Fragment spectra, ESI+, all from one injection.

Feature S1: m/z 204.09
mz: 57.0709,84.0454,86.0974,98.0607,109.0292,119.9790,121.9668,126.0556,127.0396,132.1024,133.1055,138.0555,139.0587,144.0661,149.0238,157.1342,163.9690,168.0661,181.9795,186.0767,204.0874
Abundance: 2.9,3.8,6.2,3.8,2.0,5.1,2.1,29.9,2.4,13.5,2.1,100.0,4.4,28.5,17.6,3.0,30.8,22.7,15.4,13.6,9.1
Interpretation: By mass alone: 86.0974 C5H12N+. Retention time: 7.5 min.

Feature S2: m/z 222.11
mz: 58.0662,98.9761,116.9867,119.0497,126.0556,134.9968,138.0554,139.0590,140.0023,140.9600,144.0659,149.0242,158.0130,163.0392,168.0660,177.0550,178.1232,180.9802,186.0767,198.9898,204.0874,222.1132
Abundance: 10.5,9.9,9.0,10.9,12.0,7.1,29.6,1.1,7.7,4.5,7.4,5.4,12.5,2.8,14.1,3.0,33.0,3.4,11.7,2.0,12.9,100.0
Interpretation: By mass alone: 144.0659 C6H10NO3+, 126.0556 C6H8NO2+, 58.0662 C3H8N+. Retention time: 7.5 min.

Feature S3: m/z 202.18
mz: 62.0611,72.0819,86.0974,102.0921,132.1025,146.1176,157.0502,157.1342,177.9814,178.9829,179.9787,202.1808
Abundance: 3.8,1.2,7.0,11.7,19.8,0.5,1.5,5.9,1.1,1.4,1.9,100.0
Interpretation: By mass alone: 157.1342 C8H17N2O+, 132.1025 C6H14NO2+, 102.0921 C5H12NO+, 86.0974 C5H12N+, 72.0819 C4H10N+, 62.0611 C2H8NO+. Retention time: 7.5 min.

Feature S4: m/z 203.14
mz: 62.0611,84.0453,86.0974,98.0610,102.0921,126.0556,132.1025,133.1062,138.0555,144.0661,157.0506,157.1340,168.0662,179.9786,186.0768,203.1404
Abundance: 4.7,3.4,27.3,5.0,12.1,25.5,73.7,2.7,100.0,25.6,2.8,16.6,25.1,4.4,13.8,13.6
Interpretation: By mass alone: 144.0661 C6H10NO3+, 132.1025 C6H14NO2+, 102.0921 C5H12NO+, 86.0974 C5H12N+. Retention time: 7.5 min.

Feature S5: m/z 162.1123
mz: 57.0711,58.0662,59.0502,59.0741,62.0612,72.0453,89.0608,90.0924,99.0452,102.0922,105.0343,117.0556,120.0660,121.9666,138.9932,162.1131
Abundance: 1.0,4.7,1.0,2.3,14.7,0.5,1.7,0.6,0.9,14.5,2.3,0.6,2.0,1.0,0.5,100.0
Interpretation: By mass alone: 120.0660 C4H10NO3+, 102.0922 C5H12NO+, 89.0608 C4H9O2+, 59.0502 C3H7O+, 58.0662 C3H8N+. Retention time: 7.6 min.

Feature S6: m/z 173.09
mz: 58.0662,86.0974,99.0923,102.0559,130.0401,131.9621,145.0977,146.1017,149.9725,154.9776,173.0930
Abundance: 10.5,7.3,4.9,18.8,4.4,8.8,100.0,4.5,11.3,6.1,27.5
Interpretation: No annotation. Retention time: 7.6 min.

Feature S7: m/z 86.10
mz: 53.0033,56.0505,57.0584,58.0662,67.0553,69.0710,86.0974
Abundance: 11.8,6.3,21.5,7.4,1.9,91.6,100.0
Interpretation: Not annotated. Retention time: 7.7 min.

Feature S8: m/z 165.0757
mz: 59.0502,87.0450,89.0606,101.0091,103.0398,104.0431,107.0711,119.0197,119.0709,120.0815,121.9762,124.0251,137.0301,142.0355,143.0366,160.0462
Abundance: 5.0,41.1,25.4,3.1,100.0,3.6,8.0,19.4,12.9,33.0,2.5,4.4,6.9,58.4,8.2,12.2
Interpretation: By mass alone: 119.0709 C5H11O3+, 107.0711 C4H11O3+, 103.0398 C4H7O3+, 89.0606 C4H9O2+, 87.0450 C4H7O2+. Retention time: 7.7 min.

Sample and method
Organism or sample type: Avena barbata
Mass spectrometer: Q Exactive
Preparation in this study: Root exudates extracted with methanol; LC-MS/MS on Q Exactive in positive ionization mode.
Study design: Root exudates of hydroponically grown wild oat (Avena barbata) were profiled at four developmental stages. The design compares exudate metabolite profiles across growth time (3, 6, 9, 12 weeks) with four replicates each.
Setting: hydroponic culture
Method: positive mode, MS/MS, Q Exactive
Extract: methanol
Material: root exudate
Time: 3 weeks
Title: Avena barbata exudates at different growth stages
Tags: Plant exudates, LCMS, Avena
